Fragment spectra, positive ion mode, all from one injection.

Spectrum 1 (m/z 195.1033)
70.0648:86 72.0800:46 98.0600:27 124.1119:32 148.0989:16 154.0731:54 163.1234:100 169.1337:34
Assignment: Unassigned. Elutes at 100 s.

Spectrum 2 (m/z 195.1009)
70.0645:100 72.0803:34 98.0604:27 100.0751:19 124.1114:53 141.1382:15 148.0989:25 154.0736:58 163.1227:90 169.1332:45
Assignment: Low-mass fragments fit 72.0803 C4H10N+, 70.0645 C4H8N+. Commonly read as 70.0645 (proline immonium), though other structures fit. Elutes at 103 s.

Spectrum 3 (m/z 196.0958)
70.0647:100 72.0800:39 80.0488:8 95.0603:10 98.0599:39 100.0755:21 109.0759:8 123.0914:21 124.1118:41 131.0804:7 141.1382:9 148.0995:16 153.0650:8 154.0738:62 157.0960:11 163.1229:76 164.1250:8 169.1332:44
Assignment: Low-mass fragments fit 124.1118 C8H14N+, 123.0914 C7H11N2+, 100.0755 C5H10NO+, 98.0599 C5H8NO+, 80.0488 C5H6N+, 72.0800 C4H10N+, 70.0647 C4H8N+. Commonly read as 70.0647 (proline immonium), though other structures fit. Elutes at 105 s.

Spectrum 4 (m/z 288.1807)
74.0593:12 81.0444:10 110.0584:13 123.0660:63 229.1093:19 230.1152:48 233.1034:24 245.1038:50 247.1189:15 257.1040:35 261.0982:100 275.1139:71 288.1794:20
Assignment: Low-mass fragments fit 81.0444 C4H5N2+, 74.0593 C3H8NO+. Elutes at 281 s.

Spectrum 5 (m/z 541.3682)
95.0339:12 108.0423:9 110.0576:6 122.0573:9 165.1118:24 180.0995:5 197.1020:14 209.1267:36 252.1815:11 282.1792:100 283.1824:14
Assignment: Ion formula probably C24H50N6NaO6+. (p = 0.66). Elutes at 484 s.
Assigned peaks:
- 252.1815 C12H22N5O+
- 180.0995 C8H15NNaO2+
- 165.1118 C7H17O4+
- 122.0573 C5H9NNaO+
- 110.0576 C4H9NNaO+
- 108.0423 C4H7NNaO+
- 95.0339 C2H7O4+

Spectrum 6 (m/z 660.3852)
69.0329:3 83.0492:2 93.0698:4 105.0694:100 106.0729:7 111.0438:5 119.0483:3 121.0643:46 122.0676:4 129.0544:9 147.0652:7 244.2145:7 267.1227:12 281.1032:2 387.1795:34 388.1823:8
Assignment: Low-mass fragments fit 129.0544 C6H9O3+, 105.0694 C8H9+. Elutes at 552 s.

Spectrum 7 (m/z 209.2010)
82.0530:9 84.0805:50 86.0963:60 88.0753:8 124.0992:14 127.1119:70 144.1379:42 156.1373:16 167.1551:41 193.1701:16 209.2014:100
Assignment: Composition C13H25N2+; not identified further. Elutes at 556 s.

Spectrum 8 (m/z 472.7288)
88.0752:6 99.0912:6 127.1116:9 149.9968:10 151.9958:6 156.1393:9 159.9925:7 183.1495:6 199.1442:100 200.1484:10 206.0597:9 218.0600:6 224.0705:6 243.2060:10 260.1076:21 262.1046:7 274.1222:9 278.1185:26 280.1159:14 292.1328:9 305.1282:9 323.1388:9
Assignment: Low-mass fragments fit 127.1116 C8H15O+, 99.0912 C5H11N2+, 88.0752 C4H10NO+. Elutes at 616 s.

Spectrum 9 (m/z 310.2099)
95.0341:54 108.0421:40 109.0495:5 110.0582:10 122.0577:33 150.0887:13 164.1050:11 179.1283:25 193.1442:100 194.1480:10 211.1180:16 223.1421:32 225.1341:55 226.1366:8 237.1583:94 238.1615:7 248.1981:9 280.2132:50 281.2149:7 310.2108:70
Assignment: Likely formula C14H29N3O3 ([M+Na]+, ion C14H29N3NaO3+). This ion alone may not settle the call. (p = 0.88). Elutes at 628 s.
Assigned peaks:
- 310.2108 C14H29N3NaO3+ (precursor)
- 237.1583 C13H21N2O2+
- 223.1421 C10H20N2NaO2+
- 164.1050 C8H15NNaO+
- 150.0887 C7H13NNaO+
- 122.0577 C5H9NNaO+
- 110.0582 C4H9NNaO+
- 108.0421 C4H7NNaO+

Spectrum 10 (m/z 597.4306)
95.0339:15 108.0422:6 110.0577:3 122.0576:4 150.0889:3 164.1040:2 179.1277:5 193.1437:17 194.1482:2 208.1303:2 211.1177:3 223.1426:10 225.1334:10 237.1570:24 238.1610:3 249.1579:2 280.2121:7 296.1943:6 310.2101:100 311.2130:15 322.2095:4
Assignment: Likely formula C14H29N3O3 ([2M+Na]+, ion C28H58N6NaO6+). This ion alone may not settle the call. (p = 0.87). Elutes at 631 s.
Assigned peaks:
- 310.2101 C14H29N3NaO3+
- 296.1943 C13H27N3NaO3+
- 237.1570 C11H22N2NaO2+
- 179.1277 C8H19O4+
- 122.0576 C5H9NNaO+
- 108.0422 C4H7NNaO+
- 95.0339 C2H7O4+

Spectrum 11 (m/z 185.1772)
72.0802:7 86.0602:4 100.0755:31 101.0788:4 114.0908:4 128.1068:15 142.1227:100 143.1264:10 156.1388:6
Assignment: Low-mass fragments fit 156.1388 C9H18NO+, 142.1227 C8H16NO+, 128.1068 C7H14NO+, 72.0802 C4H10N+. Elutes at 728 s.

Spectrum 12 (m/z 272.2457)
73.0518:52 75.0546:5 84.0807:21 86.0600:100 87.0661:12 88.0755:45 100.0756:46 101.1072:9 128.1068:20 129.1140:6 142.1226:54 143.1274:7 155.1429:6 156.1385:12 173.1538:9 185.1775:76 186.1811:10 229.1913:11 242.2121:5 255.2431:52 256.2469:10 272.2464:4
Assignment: Low-mass fragments fit 101.1072 C5H13N2+, 75.0546 C2H7N2O+. Elutes at 729 s.

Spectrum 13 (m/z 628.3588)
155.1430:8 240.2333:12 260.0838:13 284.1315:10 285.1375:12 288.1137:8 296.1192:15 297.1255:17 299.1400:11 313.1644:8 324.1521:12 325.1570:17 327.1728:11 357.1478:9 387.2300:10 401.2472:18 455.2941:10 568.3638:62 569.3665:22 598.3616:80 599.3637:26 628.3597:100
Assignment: Low-mass fragments fit 155.1430 C10H19O+. Elutes at 1033 s.

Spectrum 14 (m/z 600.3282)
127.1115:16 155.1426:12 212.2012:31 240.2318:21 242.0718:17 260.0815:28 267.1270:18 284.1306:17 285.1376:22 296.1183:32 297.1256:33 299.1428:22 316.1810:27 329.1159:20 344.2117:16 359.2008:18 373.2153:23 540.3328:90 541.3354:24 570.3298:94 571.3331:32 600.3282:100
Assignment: Low-mass fragments fit 127.1115 C8H15O+. Elutes at 1073 s.

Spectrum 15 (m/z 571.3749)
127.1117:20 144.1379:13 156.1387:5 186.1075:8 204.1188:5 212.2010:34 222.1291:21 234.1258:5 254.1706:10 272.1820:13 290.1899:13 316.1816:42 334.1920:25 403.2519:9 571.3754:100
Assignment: Low-mass fragments fit 156.1387 C9H18NO+, 127.1117 C8H15O+. Elutes at 1074 s.

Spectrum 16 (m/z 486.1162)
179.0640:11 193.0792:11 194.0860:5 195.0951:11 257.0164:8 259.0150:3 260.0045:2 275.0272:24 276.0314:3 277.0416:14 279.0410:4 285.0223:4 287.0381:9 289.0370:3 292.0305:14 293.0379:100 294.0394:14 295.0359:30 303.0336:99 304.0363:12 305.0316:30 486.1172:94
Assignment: Tentative formulas, best first: C19H24N3O10S+ (100% of fragment height). Elutes at 1086 s.

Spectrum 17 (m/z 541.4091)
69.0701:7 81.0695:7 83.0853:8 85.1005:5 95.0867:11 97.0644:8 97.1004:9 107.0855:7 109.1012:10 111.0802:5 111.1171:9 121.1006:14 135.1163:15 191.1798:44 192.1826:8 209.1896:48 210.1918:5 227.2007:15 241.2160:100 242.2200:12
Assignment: Tentative formulas, best first: C31H57O7+ (84% of fragment height). If right, neutral C31H56O7, [M+H]+. Assuming C31H57O7+: assigned ions: 241.2160 C15H29O2+, 227.2007 C14H27O2+, 209.1896 C14H25O+, 191.1798 C14H23+, 135.1163 C10H15+, 121.1006 C9H13+, 111.1171 C8H15+, 111.0802 C7H11O+, 109.1012 C8H13+, 107.0855 C8H11+, 97.1004 C7H13+, 97.0644 C6H9O+, 85.1005 C6H13+, 83.0853 C6H11+, 81.0695 C6H9+, 69.0701 C5H9+. Elutes at 1109 s.

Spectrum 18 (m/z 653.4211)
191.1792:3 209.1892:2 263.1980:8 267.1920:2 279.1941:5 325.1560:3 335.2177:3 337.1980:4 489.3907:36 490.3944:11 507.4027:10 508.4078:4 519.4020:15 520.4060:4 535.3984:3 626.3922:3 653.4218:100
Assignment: Unknown. Elutes at 1110 s.

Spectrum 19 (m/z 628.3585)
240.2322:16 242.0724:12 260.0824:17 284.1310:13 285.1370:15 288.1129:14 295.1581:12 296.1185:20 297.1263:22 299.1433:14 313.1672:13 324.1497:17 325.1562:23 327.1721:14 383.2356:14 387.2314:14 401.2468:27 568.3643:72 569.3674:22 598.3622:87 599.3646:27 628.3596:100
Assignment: No annotation. Elutes at 1121 s.

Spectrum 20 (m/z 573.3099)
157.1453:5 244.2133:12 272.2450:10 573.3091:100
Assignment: Composition C34H47NaO4P+; not identified further. This ion alone may not settle the call. Elutes at 1156 s.

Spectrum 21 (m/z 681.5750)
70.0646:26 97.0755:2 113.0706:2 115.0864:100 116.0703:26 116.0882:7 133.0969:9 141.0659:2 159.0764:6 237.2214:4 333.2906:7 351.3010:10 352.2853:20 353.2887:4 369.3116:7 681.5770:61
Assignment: [M+H]+ of C40H76N2O6; a weak lead is CCCCCCCCCCCCCC(CC(=O)NC(CCCN)C(=O)O)OC(=O)CC(O)CCCCCCCC1CC1CCCCCC or something close to it. Class: Carboxylic acids and derivatives. (p = 0.53). Elutes at 1248 s.
Chance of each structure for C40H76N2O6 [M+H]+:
- 0.30 CCCCCCCCCCCCCC(CC(=O)NC(CCCN)C(=O)O)OC(=O)C(O)CCCCCCCCC1CC1CCCCCC
- 0.30 CCCCCCCCCCCCCC(CC(=O)NC(CCCN)C(=O)O)OC(=O)CC(O)CCCCCCCC1CC1CCCCCC
- 0.40 other
Assigned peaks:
- 681.5770 C40H77N2O6+ (precursor)
- 369.3116 C21H41N2O3+
- 352.2853 C21H38NO3+
- 351.3010 C21H39N2O2+
- 333.2906 C21H37N2O+
- 237.2214 C16H29O+
- 159.0764 C6H11N2O3+
- 133.0969 C5H13N2O2+
- 116.0703 C5H10NO2+
- 115.0864 C5H11N2O+
- 70.0646 C4H8N+

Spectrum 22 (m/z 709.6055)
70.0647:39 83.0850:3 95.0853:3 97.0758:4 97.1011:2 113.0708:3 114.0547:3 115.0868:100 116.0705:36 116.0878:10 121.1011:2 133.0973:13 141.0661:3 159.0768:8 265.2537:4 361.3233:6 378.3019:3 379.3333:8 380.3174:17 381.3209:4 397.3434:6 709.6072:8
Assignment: Ion formula probably C42H81N2O6+. (p = 0.65). Elutes at 1256 s.
Chance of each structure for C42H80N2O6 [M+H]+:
- 0.44 CCCCCCCCCCCCCCCC(CC(=O)NC(CCCN)C(=O)O)OC(=O)CC(O)CCCCCCCC1CC1CCCCCC
- 0.56 other
Assigned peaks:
- 709.6072 C42H81N2O6+ (precursor)
- 397.3434 C23H45N2O3+
- 380.3174 C26H40N2+•
- 379.3333 C28H43+
- 159.0768 C6H11N2O3+
- 133.0973 C5H13N2O2+
- 116.0705 C5H10NO2+
- 115.0868 C5H11N2O+
- 70.0647 C4H8N+

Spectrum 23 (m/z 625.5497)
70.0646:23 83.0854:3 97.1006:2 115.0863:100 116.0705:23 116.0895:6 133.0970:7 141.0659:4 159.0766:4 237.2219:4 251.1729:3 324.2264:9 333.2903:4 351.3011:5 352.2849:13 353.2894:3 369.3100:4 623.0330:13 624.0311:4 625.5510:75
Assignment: Likely formula C37H72N2O5 ([M+H]+, ion C37H73N2O5+). (p = 0.98). Elutes at 1292 s.
Chance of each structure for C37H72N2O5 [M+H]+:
- 0.20 CCCCCCCCCCCCCCCC(=O)OC(CCCCCCCCCCCCC)CC(=O)NC(CCCN)C(=O)O
- 0.05 CCCCCCCCCCCCCCCC(=O)OC(CCCCCCCC)CCCCCCC(=O)NC(CCCN)C(=O)O
- 0.75 other
Assigned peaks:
- 625.5510 C37H73N2O5+ (precursor)
- 352.2849 C21H38NO3+
- 351.3011 C21H39N2O2+
- 333.2903 C21H37N2O+
- 133.0970 C5H13N2O2+
- 116.0705 C5H10NO2+
- 115.0863 C5H11N2O+
- 70.0646 C4H8N+

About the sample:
Sample origin: Burkholderia cenocepacia
MS platform: impact II
Preparation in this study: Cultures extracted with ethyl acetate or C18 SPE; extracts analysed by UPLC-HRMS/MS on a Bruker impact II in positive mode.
Sample: strain: K56-2; medium: M9 minimal medium; genotype: wild type; method: positive mode, impact II; extract: ethyl acetate
Study: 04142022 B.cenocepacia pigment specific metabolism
